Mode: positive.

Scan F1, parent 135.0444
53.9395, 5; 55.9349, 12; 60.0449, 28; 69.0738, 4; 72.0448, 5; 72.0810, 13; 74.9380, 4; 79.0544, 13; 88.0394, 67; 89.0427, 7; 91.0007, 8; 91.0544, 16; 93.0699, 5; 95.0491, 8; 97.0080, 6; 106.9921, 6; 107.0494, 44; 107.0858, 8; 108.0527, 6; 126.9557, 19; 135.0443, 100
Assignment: The ion is C8H7O2+. May be an in-source fragment. RT = 2.8 min

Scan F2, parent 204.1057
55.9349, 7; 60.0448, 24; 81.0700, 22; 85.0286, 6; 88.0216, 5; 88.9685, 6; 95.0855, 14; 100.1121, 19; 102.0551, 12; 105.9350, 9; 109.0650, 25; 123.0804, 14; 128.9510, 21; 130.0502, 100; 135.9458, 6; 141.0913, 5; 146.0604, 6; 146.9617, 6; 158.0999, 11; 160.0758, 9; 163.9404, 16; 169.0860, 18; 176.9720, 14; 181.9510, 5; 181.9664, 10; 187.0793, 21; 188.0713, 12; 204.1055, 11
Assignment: The ion is C9H18NO2S+. A better scan would help confirm this. Some main peaks are unassigned, so the spectrum may be mixed. RT = 2.7 min

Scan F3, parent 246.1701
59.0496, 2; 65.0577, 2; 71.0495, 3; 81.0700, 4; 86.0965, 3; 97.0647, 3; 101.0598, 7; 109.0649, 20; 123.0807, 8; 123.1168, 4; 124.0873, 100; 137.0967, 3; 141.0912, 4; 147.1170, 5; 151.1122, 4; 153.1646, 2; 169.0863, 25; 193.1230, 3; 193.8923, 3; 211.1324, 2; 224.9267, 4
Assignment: Ion C12H24NO4+, likely [M+NH4]+ of C12H20O4; structure open. RT = 2.8 min

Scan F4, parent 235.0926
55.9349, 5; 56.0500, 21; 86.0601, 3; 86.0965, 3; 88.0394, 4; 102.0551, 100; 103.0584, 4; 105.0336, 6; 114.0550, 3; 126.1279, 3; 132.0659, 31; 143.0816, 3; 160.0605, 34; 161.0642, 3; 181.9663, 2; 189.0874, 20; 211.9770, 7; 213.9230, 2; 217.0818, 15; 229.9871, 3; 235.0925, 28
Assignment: Likely Ethylenediaminetriacetic acid, O=C(O)CNCCN(CC(=O)O)CC(=O)O (C8H14N2O6, [M+H]+). Class: Carboxylic acids and derivatives. Confidence 0.70. RT = 2.9 min.
Candidates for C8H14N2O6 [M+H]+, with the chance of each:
- Ethylenediaminetriacetic acid, O=C(O)CNCCN(CC(=O)O)CC(=O)O, p=0.70
- not listed, p=0.30
Peak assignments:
- m/z 235.0925 precursor
- m/z 217.0818 C8H13N2O5+ (H2O lost)
- m/z 189.0874 C7H13N2O4+ (CH2O2 lost)
- m/z 160.0605 C6H10NO4+ (C2H5NO2 lost)
- m/z 132.0659 C5H10NO3+
- m/z 105.0336 C7H5O+
- m/z 102.0551 C4H8NO2+
- m/z 56.0500 C3H6N+

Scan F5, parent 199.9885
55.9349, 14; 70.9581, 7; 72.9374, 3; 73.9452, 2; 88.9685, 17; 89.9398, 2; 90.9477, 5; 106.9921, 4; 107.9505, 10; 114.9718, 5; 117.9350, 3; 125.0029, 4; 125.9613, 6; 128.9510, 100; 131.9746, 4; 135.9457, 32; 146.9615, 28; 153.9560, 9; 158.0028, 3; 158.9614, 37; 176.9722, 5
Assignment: Reads as inorganic or metal-containing ion. Confidence 0.80. RT = 2.7 min

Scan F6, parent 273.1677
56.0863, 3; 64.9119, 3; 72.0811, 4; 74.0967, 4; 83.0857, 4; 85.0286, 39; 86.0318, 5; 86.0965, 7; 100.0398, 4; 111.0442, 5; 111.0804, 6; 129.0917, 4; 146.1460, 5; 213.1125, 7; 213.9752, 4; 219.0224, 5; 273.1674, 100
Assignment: Low-mass fragments fit 111.0804 C7H11O+, 86.0965 C5H12N+, 83.0857 C6H11+, 74.0967 C4H12N+, 72.0811 C4H10N+. RT = 2.7 min

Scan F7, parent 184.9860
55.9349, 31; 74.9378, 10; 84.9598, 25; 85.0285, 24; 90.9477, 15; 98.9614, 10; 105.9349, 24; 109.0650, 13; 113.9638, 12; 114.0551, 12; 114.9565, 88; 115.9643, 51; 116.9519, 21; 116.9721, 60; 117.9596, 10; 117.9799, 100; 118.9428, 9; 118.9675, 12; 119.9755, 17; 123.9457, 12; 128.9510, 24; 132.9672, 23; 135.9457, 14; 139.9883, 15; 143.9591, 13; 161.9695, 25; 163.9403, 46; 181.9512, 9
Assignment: Reads as inorganic or metal-containing ion. Confidence 0.65. RT = 2.7 min

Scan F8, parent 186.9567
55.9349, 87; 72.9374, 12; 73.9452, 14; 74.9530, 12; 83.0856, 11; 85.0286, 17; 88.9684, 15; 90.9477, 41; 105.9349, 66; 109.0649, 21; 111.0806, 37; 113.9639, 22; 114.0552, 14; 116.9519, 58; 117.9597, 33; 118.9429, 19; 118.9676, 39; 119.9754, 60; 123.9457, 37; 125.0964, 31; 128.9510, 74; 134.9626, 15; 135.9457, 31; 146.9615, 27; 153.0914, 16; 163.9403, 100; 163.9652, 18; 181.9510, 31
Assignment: Reads as inorganic or metal-containing ion. Confidence 0.80. RT = 2.7 min

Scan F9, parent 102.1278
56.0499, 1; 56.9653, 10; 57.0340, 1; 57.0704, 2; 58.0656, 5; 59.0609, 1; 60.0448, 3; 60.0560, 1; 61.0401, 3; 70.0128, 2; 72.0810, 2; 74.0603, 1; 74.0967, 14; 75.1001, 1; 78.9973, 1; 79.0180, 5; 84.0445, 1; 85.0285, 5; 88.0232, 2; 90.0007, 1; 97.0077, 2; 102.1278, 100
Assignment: Ion C6H16N+, likely [M+H]+ of C6H15N; structure open. RT = 2.7 min

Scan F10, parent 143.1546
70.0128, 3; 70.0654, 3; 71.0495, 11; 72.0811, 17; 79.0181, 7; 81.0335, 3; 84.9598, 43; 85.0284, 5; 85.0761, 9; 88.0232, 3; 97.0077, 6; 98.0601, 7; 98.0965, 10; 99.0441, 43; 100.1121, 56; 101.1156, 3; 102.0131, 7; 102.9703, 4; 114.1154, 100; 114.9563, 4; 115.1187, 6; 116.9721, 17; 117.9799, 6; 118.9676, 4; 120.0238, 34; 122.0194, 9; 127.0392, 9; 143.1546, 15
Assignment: Ion C8H19N2+, likely [M+H]+ of C8H18N2; structure open. Confidence 0.85. RT = 2.7 min.
Peak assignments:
- m/z 143.1546 precursor
- m/z 100.1121 C6H14N+ (C2H5N lost)
- m/z 98.0965 C6H12N+ (C2H7N lost)
- m/z 85.0761 C4H9N2+ (C4H10 lost)
- m/z 72.0811 C4H10N+ (C4H9N lost)

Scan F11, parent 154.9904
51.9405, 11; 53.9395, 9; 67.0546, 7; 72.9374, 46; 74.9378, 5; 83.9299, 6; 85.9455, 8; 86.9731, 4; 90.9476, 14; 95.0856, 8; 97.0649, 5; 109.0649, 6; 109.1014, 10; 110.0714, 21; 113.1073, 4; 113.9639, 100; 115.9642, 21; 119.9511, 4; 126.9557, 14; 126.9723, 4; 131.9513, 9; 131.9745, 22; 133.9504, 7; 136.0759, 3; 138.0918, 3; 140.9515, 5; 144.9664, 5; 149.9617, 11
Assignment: Reads as inorganic or metal-containing ion. Confidence 0.80. RT = 2.8 min

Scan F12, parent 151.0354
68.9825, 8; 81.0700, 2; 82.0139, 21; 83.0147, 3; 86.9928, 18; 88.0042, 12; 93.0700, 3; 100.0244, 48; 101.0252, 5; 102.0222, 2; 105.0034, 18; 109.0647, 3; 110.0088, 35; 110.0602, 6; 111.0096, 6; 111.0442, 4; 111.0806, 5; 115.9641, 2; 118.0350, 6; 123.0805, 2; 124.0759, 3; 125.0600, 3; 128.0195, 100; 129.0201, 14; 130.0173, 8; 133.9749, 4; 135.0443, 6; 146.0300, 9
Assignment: Probably not a sample metabolite as such: magnesium adduct ion, MgC5H7N2O2+. Confidence 0.79. RT = 2.7 min

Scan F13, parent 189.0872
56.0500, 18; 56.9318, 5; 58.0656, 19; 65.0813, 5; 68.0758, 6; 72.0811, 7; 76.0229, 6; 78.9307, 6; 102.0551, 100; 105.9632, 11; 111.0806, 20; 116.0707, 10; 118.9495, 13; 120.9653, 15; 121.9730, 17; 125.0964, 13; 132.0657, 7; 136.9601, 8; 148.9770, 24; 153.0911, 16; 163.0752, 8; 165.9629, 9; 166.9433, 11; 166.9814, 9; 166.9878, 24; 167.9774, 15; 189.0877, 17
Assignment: The ion is C7H13N2O4+. May be an in-source fragment. RT = 2.9 min

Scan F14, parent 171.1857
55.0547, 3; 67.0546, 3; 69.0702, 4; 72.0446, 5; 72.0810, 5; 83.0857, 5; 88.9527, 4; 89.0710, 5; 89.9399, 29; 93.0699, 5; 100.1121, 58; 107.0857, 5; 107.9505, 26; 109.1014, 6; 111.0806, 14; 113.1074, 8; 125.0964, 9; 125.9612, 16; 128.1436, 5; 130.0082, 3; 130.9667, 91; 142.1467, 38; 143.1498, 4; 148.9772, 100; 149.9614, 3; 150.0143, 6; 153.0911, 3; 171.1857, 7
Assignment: The ion is C10H23N2+. A better scan would help confirm this. Some main peaks are unassigned, so the spectrum may be mixed. RT = 2.7 min

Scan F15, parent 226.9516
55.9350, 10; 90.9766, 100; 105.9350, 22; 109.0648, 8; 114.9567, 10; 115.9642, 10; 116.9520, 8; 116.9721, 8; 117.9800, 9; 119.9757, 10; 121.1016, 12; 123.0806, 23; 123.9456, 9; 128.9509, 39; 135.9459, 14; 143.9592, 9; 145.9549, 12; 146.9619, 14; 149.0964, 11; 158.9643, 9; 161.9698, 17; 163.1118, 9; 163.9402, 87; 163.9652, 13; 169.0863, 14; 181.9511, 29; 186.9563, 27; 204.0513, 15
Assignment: Reads as inorganic or metal-containing ion. Confidence 0.80. RT = 2.9 min

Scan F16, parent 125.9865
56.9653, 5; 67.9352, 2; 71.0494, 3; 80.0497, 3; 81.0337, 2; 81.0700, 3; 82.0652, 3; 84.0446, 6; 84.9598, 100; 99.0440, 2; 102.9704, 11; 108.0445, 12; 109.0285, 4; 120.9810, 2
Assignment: Probably not a sample metabolite as such: calcium adduct ion, CaC3H4NO2+. Confidence 0.65. RT = 2.9 min

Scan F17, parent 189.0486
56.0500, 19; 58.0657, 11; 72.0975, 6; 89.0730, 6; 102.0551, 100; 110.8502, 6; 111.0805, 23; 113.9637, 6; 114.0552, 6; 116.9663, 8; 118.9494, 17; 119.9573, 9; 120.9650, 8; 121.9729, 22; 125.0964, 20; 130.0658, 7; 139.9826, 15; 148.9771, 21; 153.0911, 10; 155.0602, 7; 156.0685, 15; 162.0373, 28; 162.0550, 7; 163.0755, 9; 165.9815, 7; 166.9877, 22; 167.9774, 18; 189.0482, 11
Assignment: Ion formula probably C10H9N2S+. A better scan would help confirm this. Some main peaks are unassigned, so the spectrum may be mixed. RT = 2.8 min

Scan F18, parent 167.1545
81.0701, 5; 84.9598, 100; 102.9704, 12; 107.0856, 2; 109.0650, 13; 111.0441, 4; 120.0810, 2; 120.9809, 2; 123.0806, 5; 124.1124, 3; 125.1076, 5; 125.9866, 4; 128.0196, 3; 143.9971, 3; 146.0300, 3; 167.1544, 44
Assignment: Ion formula probably C10H19N2+. The call may need more than this one scan. Some main peaks are unassigned, so the spectrum may be mixed. RT = 2.8 min

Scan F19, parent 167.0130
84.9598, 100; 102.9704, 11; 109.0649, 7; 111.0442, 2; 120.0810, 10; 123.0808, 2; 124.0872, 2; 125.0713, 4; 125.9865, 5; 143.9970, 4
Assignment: Probably not a sample metabolite as such: calcium adduct ion, CaC5H7N2O2+. Confidence 0.54. RT = 2.7 min

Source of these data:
Species: Homo sapiens
Mass spectrometer: Q Exactive
Study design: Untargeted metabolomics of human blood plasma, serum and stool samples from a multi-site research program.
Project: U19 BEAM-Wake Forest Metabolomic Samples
